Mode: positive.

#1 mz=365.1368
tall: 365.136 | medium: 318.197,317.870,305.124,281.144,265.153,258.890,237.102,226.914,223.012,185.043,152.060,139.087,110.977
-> Composition C20H22NaO5+; not identified further. This ion alone may not settle the call. RT 116 s.

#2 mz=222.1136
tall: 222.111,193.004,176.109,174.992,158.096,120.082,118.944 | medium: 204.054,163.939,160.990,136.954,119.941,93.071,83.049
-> Mass differences fit CH2O2 to 176.109, CH2O2 + H2O to 158.096, C5H7NO3 to 93.071. Small ions: 158.096 C11H12N+, 83.049 C5H7O+. RT 117 s.

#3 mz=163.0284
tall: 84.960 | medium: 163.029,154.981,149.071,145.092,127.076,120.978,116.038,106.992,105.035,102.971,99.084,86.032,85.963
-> Reads as inorganic or metal-containing ion. A better scan would help confirm this. RT 117 s.

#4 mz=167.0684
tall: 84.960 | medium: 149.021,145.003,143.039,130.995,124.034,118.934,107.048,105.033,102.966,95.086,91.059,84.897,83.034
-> Mass differences fit C2H4O2 to 107.048. Small ions: 95.086 C7H11+. RT 117 s.

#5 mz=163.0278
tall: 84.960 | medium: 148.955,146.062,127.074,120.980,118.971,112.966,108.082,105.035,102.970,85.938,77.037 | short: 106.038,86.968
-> Reads as inorganic or metal-containing ion. RT 118 s.

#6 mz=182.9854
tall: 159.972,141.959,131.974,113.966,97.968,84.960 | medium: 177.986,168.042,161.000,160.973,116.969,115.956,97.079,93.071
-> Reads as inorganic or metal-containing ion. RT 119 s.

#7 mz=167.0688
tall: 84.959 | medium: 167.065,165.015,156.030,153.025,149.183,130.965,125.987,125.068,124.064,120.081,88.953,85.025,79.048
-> Mass differences fit HNCO to 124.064. RT 120 s.

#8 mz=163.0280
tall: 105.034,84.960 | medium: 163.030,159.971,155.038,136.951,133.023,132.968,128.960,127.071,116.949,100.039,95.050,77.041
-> Reads as inorganic or metal-containing ion. RT 121 s.

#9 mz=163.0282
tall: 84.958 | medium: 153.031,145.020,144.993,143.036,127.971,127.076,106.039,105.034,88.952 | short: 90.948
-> Reads as inorganic or metal-containing ion. RT 122 s.

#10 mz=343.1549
tall: 163.076 [C10H11O2+],105.034 [C7H5O+] | medium: 326.017,306.100,287.984,278.089,251.027,201.049,195.096,164.082,163.051,161.994 | short: 299.003,77.038 [C6H5+]
-> [M+H]+ of C20H22O5; a weak lead is Di(propylene glycol) dibenzoate, CC(COCC(C)OC(=O)c1ccccc1)OC(=O)c1ccccc1 or something close to it. A better scan would help confirm this. RT 123 s.
Possible structures for C20H22O5 [M+H]+ (probability): Di(propylene glycol) dibenzoate, CC(COCC(C)OC(=O)c1ccccc1)OC(=O)c1ccccc1, p=39%; 2-(2-benzoyloxypropoxy)propyl benzoate, CC(COC(=O)c1ccccc1)OCC(C)OC(=O)c1ccccc1, p=9%; 3-(2-benzoyloxypropoxy)propyl benzoate, CC(COCCCOC(=O)c1ccccc1)OC(=O)c1ccccc1, p=8%; 3-(3-benzoyloxypropoxy)propyl benzoate, O=C(OCCCOCCCOC(=O)c1ccccc1)c1ccccc1, p=6%; not listed, p=38%

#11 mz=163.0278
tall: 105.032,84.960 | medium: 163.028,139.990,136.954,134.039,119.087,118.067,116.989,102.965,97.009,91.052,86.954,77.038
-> Reads as inorganic or metal-containing ion. A better scan would help confirm this. RT 123 s.

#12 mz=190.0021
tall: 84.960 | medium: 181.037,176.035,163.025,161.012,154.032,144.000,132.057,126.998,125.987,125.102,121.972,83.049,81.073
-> Reads as inorganic or metal-containing ion. A better scan would help confirm this. RT 126 s.

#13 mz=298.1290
tall: 280.118 [C14H18NO5+],234.114 [C13H16NO3+] | medium: 281.120,262.110,252.129,235.113,216.103 [C13H14NO2+],157.082,152.059,144.084,132.081 [C9H10N+],120.080 [C8H10N+],117.070 [C9H9+],114.056 [C5H8NO2+]
-> Ion C14H20NO6+, likely [M+H]+ of C14H19NO6; structure open. RT 129 s.

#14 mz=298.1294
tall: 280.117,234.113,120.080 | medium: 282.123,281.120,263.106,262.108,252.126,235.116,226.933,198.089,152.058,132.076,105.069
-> Composition C14H20NO6+; not identified further. RT 130 s.

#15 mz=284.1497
tall: 266.139 [C14H20NO4+],121.065 [C8H9O+] | medium: 284.150 [C14H22NO5+ (precursor)],267.144,247.239,146.078,120.842,111.081 [C7H11O+],93.070 [C7H9+] | short: 204.061,134.059,122.062,104.058,97.101 [C7H13+]
-> Ion C14H22NO5+, likely [M+H]+ of C14H21NO5; structure open. A better scan would help confirm this. RT 133 s.

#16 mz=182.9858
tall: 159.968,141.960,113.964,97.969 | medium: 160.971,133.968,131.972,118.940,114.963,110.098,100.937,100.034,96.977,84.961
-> Reads as inorganic or metal-containing ion. RT 133 s.

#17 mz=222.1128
tall: 176.107 [C11H14NO+],136.954 | medium: 222.113 [C12H16NO3+ (precursor)],185.076,177.111,163.029,143.076,127.054 [C10H7+],125.097 [C8H13O+],119.084,118.942,118.066 [C8H8N+],103.054 [C8H7+],84.960
-> Ion C12H16NO3+, likely [M+H]+ of C12H15NO3; structure open. RT 134 s.

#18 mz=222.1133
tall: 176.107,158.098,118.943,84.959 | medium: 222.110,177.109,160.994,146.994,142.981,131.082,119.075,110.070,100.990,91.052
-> Composition C12H16NO3+; not identified further. A better scan would help confirm this. Some main peaks are unassigned, so the spectrum may be mixed. RT 135 s.

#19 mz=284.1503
tall: 266.136,121.064 [C8H9O+] | medium: 230.001,209.079,185.061 [C12H9O2+],165.005,136.061 [C4H10NO4+],122.063,112.087,109.048,105.075,99.044 [C5H7O2+],91.055 [C7H7+],90.947
-> Tentative composition C14H22NO5+. A better scan would help confirm this. RT 136 s.

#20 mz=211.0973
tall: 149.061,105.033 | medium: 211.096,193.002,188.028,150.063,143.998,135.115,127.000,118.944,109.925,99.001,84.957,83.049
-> Composition C11H15O4+; not identified further. A better scan would help confirm this. RT 136 s.

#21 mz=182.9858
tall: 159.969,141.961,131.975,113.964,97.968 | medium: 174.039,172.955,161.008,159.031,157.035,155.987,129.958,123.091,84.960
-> Reads as inorganic or metal-containing ion. RT 136 s.

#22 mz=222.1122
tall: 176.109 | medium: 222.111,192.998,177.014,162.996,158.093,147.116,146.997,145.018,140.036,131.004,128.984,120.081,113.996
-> Composition C12H16NO3+; not identified further. A better scan would help confirm this. Some main peaks are unassigned, so the spectrum may be mixed. RT 137 s.

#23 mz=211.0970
tall: 149.060 [C9H9O2+],105.033 [C7H5O+] | medium: 194.046,174.984,171.030,169.991,168.138,162.004,109.041,106.032,104.899,84.961,81.034 [C5H5O+],77.038
-> Tentatively 2-(2-Hydroxyethoxy)ethyl benzoate, O=C(OCCOCCO)c1ccccc1 (C11H14O4, [M+H]+). RT 137 s.
Possible structures for C11H14O4 [M+H]+ (probability): 2-(2-Hydroxyethoxy)ethyl benzoate, O=C(OCCOCCO)c1ccccc1, p=56%; 2-(methoxymethoxy)ethyl benzoate, COCOCCOC(=O)c1ccccc1, p=18%; not listed, p=26%

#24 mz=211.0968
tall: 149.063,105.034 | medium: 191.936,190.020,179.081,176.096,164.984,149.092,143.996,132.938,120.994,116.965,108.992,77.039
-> Tentative composition C11H15O4+. Some main peaks are unassigned, so the spectrum may be mixed. RT 137 s.

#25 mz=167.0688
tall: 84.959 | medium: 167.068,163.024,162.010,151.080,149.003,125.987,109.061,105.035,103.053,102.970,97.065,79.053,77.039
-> Small ions: 97.065 C6H9O+, 77.039 C6H5+. RT 139 s.

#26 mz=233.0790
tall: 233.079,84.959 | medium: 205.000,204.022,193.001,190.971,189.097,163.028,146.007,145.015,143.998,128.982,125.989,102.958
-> Composition C11H14NaO4+; not identified further. This ion alone may not settle the call. Some main peaks are unassigned, so the spectrum may be mixed. RT 141 s.

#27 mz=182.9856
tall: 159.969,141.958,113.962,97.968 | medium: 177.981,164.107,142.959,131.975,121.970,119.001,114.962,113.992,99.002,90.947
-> Reads as inorganic or metal-containing ion. RT 141 s.

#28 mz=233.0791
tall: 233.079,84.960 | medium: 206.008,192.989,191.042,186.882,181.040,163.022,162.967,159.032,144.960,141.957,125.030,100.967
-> Composition C11H14NaO4+; not identified further. This ion alone may not settle the call. Some main peaks are unassigned, so the spectrum may be mixed. RT 142 s.

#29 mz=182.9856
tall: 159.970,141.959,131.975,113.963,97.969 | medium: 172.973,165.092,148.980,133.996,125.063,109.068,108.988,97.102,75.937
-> Reads as inorganic or metal-containing ion. RT 142 s.

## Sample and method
Sample origin: Homo sapiens
MS platform: maXis
Preparation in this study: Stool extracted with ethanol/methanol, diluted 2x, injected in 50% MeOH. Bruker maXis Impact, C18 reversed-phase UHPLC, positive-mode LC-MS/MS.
Study design: Longitudinal fecal metabolomics of human infant stool samples collected at about months of age. The design is observational, with sample groups such as delivery mode (C-section or vaginal) and recent antibiotic use.
Run details: treatment: antibiotic use within <1 week; material: stool; extract: 90% EtOH; clinical group: vaginal birth
Title: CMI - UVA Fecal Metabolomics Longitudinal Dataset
